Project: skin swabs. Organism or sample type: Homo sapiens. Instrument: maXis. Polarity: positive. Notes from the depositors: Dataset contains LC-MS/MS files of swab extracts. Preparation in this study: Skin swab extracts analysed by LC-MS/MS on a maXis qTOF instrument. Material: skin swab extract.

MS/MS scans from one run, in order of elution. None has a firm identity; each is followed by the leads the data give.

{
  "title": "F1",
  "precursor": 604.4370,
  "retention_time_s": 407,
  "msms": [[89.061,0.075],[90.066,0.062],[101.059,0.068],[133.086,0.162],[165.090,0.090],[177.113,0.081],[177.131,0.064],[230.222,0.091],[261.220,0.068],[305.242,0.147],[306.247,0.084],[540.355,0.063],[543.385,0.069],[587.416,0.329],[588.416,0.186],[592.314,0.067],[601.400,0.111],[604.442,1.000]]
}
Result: Small ions: 89.061 C4H9O2+. Often a marker: 89.061 (polyethylene glycol unit); isomers are possible.

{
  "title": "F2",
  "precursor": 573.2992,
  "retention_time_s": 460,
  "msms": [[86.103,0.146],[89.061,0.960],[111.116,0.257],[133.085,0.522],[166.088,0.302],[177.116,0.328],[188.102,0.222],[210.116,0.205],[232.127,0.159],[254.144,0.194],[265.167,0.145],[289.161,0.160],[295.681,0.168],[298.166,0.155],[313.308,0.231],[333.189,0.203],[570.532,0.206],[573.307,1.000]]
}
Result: Small ions: 111.116 C8H15+, 89.061 C4H9O2+. Often a marker: 89.061 (polyethylene glycol unit); isomers are possible.

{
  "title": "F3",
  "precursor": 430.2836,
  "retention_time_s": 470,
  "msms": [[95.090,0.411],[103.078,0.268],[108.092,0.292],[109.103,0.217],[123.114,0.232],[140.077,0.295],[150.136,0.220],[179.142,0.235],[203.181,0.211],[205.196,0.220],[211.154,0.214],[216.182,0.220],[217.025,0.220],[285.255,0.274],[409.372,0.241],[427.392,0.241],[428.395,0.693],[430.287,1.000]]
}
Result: Small ions: 109.103 C8H13+.
